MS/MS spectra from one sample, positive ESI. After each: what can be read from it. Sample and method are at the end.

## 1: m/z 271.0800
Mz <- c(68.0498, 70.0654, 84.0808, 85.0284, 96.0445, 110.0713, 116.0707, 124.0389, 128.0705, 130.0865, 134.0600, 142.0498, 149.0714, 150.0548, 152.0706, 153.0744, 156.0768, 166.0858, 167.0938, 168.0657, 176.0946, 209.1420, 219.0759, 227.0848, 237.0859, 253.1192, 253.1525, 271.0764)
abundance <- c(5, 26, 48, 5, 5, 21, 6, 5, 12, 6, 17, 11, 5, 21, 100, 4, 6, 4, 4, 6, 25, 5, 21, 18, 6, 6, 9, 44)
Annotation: Ion formula probably C11H12N4NaO3+. This ion alone may not settle the call. Estimated probability 0.72. Elutes at 0.4 min.

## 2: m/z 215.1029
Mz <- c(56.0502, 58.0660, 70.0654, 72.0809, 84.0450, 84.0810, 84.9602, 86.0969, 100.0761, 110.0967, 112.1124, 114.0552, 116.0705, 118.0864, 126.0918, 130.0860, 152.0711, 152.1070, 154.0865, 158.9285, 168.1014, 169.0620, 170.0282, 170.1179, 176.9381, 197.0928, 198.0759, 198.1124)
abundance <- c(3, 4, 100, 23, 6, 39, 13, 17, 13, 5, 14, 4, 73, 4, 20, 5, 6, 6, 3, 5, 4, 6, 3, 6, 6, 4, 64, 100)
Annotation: Losses from the precursor: NH3 to 198.0759. C9H15N2O4+; most likely C9H14N2O4 as [M+H]+. No structure assigned. Likely class: Carboxylic acids and derivatives. Estimated probability 0.91. Elutes at 0.5 min.
Chance of each structure for C9H14N2O4 [M+H]+: 0.16 NC(=O)CCC(=O)N1CCCC1C(=O)O (in silico); 0.84 not listed

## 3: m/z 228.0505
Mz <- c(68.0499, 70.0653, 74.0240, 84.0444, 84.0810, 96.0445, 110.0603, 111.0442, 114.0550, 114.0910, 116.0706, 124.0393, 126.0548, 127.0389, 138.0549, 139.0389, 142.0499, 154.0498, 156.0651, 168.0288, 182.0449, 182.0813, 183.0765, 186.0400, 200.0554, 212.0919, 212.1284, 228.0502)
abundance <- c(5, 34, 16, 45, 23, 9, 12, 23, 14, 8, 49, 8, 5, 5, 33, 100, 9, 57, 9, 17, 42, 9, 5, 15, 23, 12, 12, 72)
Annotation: Losses from the precursor: CO to 200.0554, CH2O2 to 182.0449, C2H4O2 to 168.0288, C2H2O3 to 154.0498. Fragment formulas: 200.0554 C8H10NO5+, 182.0449 C8H8NO4+, 154.0498 C7H8NO3+, 139.0389 C7H7O3+, 138.0549 C7H8NO2+, 84.0444 C4H6NO+. Ion formula probably C9H10NO6+. Estimated probability 0.76. Elutes at 0.5 min.

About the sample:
Source: Mus musculus
Instrument: Q Exactive
Run details: strain: C57BL/6N; material: stool; latitude and longitude as deposited: 42.06 N, 87.67 W; time: post stress; treatment: BBS (control); method: C18 reverse phase, positive mode, Q Exactive; sleep: ad libitum; extract: methanol-water (1:1)
Title: ONR Primary - Stool
MassIVE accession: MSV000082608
